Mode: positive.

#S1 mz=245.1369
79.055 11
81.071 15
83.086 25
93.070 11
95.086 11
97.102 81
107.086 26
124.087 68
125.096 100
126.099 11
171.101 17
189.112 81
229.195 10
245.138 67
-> Fragments: 189.112 C9H17O4+, 107.086 C8H11+, 97.102 C7H13+. Ion formula probably C12H21O5+. Confidence 0.67. tR 5.0 min.

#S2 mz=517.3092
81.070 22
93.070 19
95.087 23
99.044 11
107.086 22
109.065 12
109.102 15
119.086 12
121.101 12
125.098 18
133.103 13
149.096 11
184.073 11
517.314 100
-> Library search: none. No confident formula. By mass alone: 119.086 C9H11+, 109.102 C8H13+, 107.086 C8H11+, 93.070 C7H9+, 81.070 C6H9+. tR 5.0 min.

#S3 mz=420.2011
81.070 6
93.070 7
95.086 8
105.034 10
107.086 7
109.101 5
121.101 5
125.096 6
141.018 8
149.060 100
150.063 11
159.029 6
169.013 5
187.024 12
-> Tentatively 2-[2-[2-(2-benzoyloxyethoxy)ethoxy]ethoxy]ethyl benzoate, O=C(OCCOCCOCCOCCOC(=O)c1ccccc1)c1ccccc1 (C22H26O7, [M+NH4]+). Likely class: Benzene and substituted derivatives. A better scan would help confirm this. Confidence 0.65. tR 5.0 min.
Structure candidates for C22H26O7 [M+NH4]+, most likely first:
  2-[2-[2-(2-benzoyloxyethoxy)ethoxy]ethoxy]ethyl benzoate, O=C(OCCOCCOCCOCCOC(=O)c1ccccc1)c1ccccc1, p=0.65
  not listed, p=0.35

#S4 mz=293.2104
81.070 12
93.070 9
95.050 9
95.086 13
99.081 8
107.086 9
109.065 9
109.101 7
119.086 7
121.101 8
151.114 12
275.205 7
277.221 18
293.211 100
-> Composition C18H29O3+; not identified further. Confidence 1.00. tR 5.1 min.

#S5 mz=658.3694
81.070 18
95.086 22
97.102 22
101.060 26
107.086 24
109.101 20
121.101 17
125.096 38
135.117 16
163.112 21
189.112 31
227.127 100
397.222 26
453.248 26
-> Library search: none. Tentative formulas, best first: C35H52N3O9+, score 0.14. By mass alone: 163.112 C11H15O+, 107.086 C8H11+, 101.060 C5H9O2+, 97.102 C7H13+, 95.086 C7H11+. tR 5.1 min.

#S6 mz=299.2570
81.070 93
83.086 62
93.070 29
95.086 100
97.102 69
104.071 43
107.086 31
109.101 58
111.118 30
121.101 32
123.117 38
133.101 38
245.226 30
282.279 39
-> Fragment formulas: 95.086 C7H11+, 81.070 C6H9+. Ion C18H35O3+, likely [M+H]+ of C18H34O3; structure open. Confidence 0.80. tR 5.1 min.
Structure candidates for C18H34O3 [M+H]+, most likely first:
  FA 18:1+1O, CCCCCCCCC1OC1CCCCCCCC(=O)O, p=0.31
  10-Oxooctadecanoic acid, CCCCCCCCC(=O)CCCCCCCCC(=O)O, p=0.05
  12-Oxooctadecanoic acid, CCCCCCC(=O)CCCCCCCCCCC(=O)O, p=0.04
  not listed, p=0.60

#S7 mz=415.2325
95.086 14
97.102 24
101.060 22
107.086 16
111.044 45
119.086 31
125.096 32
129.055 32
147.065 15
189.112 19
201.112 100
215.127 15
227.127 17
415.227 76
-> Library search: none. Tentative formulas, best first: C21H35O8+, score 0.88. Top candidate: [M+H]+ of C21H34O8. If C21H35O8+: peaks explained: 201.112 C10H17O4+, 129.055 C6H9O3+, 119.086 C9H11+, 111.044 C6H7O2+, 101.060 C5H9O2+, 97.102 C7H13+. tR 5.1 min.

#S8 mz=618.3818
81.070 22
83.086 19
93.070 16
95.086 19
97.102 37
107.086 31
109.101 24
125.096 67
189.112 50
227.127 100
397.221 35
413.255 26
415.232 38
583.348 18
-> Ion formula probably C31H56NO11+. tR 5.1 min.

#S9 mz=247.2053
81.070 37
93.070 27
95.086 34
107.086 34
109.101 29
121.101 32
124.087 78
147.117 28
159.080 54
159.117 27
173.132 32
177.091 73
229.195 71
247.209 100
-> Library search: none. No confident formula. Precursor loses H2O to 229.195. By mass alone: 173.132 C13H17+, 121.101 C9H13+, 107.086 C8H11+, 95.086 C7H11+, 81.070 C6H9+. tR 5.1 min.

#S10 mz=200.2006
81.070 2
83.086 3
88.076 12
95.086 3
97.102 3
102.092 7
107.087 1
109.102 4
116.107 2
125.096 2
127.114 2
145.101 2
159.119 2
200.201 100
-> Main product ions: 109.102 C8H13+, 102.092 C5H12NO+, 95.086 C7H11+, 88.076 C4H10NO+. Likely Dodecanamide, CCCCCCCCCCCC(N)=O or a close isomer (C12H25NO, [M+H]+). Confidence 0.72. tR 5.1 min.
Structure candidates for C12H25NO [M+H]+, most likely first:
  Dodecanamide, CCCCCCCCCCCC(N)=O, p=0.72
  not listed, p=0.28

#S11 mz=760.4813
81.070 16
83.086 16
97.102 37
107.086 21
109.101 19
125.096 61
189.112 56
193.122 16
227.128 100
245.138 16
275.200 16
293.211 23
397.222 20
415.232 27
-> Ion C39H70NO13+, likely [M+NH4]+ of C39H66O13; structure open. Confidence 0.87. tR 5.2 min.

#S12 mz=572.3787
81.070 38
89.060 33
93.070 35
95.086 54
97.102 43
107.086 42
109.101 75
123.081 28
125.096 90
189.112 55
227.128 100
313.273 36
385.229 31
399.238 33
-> Ion formula probably C30H54NO9+. The call may need more than this one scan. Confidence 0.66. tR 5.2 min.

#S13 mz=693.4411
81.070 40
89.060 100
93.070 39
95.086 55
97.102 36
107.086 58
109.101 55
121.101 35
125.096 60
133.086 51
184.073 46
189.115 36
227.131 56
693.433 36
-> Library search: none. No confident formula. By mass alone: 133.086 C6H13O3+, 109.101 C8H13+, 107.086 C8H11+, 95.086 C7H11+, 89.060 C4H9O2+. Often a marker: 133.086 (polyethylene glycol unit), 89.060 (polyethylene glycol unit); isomers are possible. tR 5.2 min.

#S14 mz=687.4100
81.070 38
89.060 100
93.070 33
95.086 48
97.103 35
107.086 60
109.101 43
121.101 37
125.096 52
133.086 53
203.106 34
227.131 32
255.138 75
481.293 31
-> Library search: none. Tentative formulas, best first: C39H59O10+, score 0.68. Top candidate: [M+H]+ of C39H58O10. If C39H59O10+: main product ions: 255.138 C17H19O2+, 107.086 C8H11+, 95.086 C7H11+. tR 5.2 min.

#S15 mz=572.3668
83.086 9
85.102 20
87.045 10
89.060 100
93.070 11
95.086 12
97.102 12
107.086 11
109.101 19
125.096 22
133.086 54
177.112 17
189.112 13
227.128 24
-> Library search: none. Tentative formulas, best first: C28H56NNaO7P+, score 0.08. By mass alone: 133.086 C6H13O3+, 109.101 C8H13+, 97.102 C7H13+, 89.060 C4H9O2+, 85.102 C6H13+. Often a marker: 133.086 (polyethylene glycol unit), 89.060 (polyethylene glycol unit); isomers are possible. tR 5.2 min.

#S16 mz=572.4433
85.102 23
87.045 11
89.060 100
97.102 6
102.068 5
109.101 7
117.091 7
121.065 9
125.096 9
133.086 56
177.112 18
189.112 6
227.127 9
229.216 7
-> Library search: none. No confident formula. By mass alone: 133.086 C6H13O3+, 121.065 C8H9O+, 89.060 C4H9O2+, 87.045 C4H7O2+, 85.102 C6H13+. Often a marker: 133.086 (polyethylene glycol unit), 89.060 (polyethylene glycol unit); isomers are possible. tR 5.2 min.

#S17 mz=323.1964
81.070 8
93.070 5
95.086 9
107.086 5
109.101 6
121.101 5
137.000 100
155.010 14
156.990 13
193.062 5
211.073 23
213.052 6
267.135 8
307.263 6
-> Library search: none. No confident formula. By mass alone: 109.101 C8H13+, 95.086 C7H11+, 81.070 C6H9+. tR 5.2 min.

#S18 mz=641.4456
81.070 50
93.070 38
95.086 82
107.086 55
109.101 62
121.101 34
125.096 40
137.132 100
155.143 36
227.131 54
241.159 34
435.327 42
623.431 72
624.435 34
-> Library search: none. No confident formula. By mass alone: 137.132 C10H17+, 109.101 C8H13+, 107.086 C8H11+, 95.086 C7H11+, 81.070 C6H9+. tR 5.2 min.

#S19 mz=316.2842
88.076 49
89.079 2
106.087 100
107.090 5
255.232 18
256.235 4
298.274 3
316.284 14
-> Peaks explained: 106.087 C4H12NO2+, 88.076 C4H10NO+. Likely N,N-bis(2-hydroxyethyl)tetradecanamide, CCCCCCCCCCCCCC(=O)N(CCO)CCO or a close isomer (C18H37NO3, [M+H]+). Likely class: Fatty Acyls. Confidence 0.73. tR 5.3 min.
Structure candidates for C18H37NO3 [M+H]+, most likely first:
  N,N-bis(2-hydroxyethyl)tetradecanamide, CCCCCCCCCCCCCC(=O)N(CCO)CCO, p=0.73
  not listed, p=0.27

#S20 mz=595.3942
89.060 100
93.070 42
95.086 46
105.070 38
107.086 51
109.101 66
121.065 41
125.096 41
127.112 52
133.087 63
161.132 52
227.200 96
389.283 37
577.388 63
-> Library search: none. No confident formula. By mass alone: 161.132 C12H17+, 127.112 C8H15O+, 109.101 C8H13+, 107.086 C8H11+, 89.060 C4H9O2+. Often a marker: 89.060 (polyethylene glycol unit); isomers are possible. tR 5.4 min.

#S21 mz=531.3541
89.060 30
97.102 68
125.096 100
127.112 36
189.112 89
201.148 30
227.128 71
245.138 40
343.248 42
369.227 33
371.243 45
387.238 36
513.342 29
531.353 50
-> Ion formula probably C28H51O9+. tR 5.4 min.

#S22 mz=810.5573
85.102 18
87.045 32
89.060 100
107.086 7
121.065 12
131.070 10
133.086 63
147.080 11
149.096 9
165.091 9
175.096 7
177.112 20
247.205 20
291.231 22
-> Peaks explained: 291.231 C19H31O2+, 247.205 C17H27O+, 177.112 C8H17O4+, 133.086 C6H13O3+, 89.060 C4H9O2+, 87.045 C4H7O2+. [M+NH4]+ of C41H76O14; a weak lead is CCCCCCCCCc1ccc(OCCOCCOCCOCCOCCOCCOCCOCCOCCOCCOCCOCCOCCO)cc1 or something close to it. Confidence 0.52. tR 5.4 min.
Structure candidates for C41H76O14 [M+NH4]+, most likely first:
  CCCCCCCCCc1ccc(OCCOCCOCCOCCOCCOCCOCCOCCOCCOCCOCCOCCOCCO)cc1, p=0.23
  CCCCCCC(C)(C)c1ccc(OCCOCCOCCOCCOCCOCCOCCOCCOCCOCCOCCOCCOCCO)cc1, p=0.05
  CCC(C)CCC(CC)c1ccc(OCCOCCOCCOCCOCCOCCOCCOCCOCCOCCOCCOCCOCCO)cc1, p=0.05
  CCCCCC(C)(CC)c1ccc(OCCOCCOCCOCCOCCOCCOCCOCCOCCOCCOCCOCCOCCO)cc1, p=0.03
  not listed, p=0.64

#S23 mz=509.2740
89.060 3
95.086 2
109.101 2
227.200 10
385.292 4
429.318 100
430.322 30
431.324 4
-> Peaks explained: 429.318 C22H46NaO6+, 227.200 C14H27O2+. [M+Na]+ of C22H46O9S; a weak lead is C12-alkyl-5-ethoxy-sulfate, CCCCCCCCCCCCOCCOCCOCCOCCOCCOS(=O)(=O)O or something close to it. Likely class: Organic sulfuric acids and derivatives. Confidence 0.68. tR 5.4 min.
Structure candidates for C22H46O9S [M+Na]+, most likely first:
  C12-alkyl-5-ethoxy-sulfate, CCCCCCCCCCCCOCCOCCOCCOCCOCCOS(=O)(=O)O, p=0.68
  not listed, p=0.32

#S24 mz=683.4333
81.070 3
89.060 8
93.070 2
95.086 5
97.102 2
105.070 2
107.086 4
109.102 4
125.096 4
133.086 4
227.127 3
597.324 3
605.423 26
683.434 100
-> Composition C35H64NaO11+; not identified further. Another ion of the same compound would help confirm this. Confidence 0.93. tR 5.4 min.

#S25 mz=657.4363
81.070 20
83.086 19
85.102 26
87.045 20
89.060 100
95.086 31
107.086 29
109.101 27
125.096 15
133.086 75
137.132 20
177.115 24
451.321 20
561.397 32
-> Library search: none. Tentative formulas, best first: C31H67N2O8P2+, score 0.41. By mass alone: 133.086 C6H13O3+, 109.101 C8H13+, 107.086 C8H11+, 95.086 C7H11+, 89.060 C4H9O2+. Often a marker: 133.086 (polyethylene glycol unit), 89.060 (polyethylene glycol unit); isomers are possible. tR 5.4 min.

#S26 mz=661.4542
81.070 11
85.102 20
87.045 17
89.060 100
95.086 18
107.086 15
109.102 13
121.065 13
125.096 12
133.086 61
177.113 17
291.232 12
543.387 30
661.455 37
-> Fragments: 133.086 C6H13O3+, 89.060 C4H9O2+, 85.102 C6H13+. [M+H]+ of C35H64O11; a weak lead is CCCCCCCCCc1ccc(OCCOCCOCCOCCOCCOCCOCCOCCOCCOCCO)cc1 or something close to it. Confidence 0.51. tR 5.4 min.
Structure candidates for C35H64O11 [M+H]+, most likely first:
  CCCCCCCCCc1ccc(OCCOCCOCCOCCOCCOCCOCCOCCOCCOCCO)cc1, p=0.27
  CC(C)C(C)CC(C)(C)c1ccc(OCCOCCOCCOCCOCCOCCOCCOCCOCCOCCO)cc1, p=0.07
  CCCCCCC(C)(C)c1ccc(OCCOCCOCCOCCOCCOCCOCCOCCOCCOCCO)cc1, p=0.03
  CCC(C)CCC(CC)c1ccc(OCCOCCOCCOCCOCCOCCOCCOCCOCCOCCO)cc1, p=0.03
  CC(C)CCCCCCc1ccc(OCCOCCOCCOCCOCCOCCOCCOCCOCCOCCO)cc1, p=0.03
  not listed, p=0.57

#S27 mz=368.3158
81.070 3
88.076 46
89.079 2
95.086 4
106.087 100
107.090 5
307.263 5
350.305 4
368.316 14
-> Likely the lipid FA 18:2 amide of diethanolamine (C22H41NO3, [M+H]+). Confidence 0.70. tR 5.4 min.

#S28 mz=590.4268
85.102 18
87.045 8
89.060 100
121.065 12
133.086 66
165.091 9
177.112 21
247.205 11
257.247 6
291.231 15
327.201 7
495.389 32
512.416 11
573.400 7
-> Peaks explained: 495.389 C26H55O8+, 291.231 C19H31O2+, 85.102 C6H13+. [M+NH4]+ of C31H56O9; a weak lead is CCCCCCCCCc1ccc(OCCOCCOCCOCCOCCOCCOCCOCCO)cc1 or something close to it. Likely class: Phenol ethers. Confidence 0.51. tR 5.4 min.
Structure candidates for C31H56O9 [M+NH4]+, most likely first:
  CCCCCCCCCc1ccc(OCCOCCOCCOCCOCCOCCOCCOCCO)cc1, p=0.34
  CCCCCCCCCc1ccccc1OCCOCCOCCOCCOCCOCCOCCOCCO, p=0.07
  CCCCCCC(C)(C)c1ccc(OCCOCCOCCOCCOCCOCCOCCOCCO)cc1, p=0.04
  not listed, p=0.55

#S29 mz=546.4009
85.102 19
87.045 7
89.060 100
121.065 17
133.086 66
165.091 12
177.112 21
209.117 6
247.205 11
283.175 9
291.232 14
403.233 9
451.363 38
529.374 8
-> Main product ions: 451.363 C24H51O7+, 85.102 C6H13+. [M+NH4]+ of C29H52O8; a weak lead is CCCCCCCCCc1ccc(OCCOCCOCCOCCOCCOCCOCCO)cc1 or something close to it. Likely class: Benzene and substituted derivatives. Confidence 0.52. tR 5.5 min.
Structure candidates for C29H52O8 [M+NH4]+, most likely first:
  CCCCCCCCCc1ccc(OCCOCCOCCOCCOCCOCCOCCO)cc1, p=0.22
  CCCCCCC(C)(C)c1ccc(OCCOCCOCCOCCOCCOCCOCCO)cc1, p=0.18
  not listed, p=0.60

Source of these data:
Source: Homo sapiens
Mass spectrometer: Q Exactive
Preparation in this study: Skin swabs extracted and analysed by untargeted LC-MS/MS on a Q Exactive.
Sample: material: skin swab
Data set: MS Person Group 2
Repository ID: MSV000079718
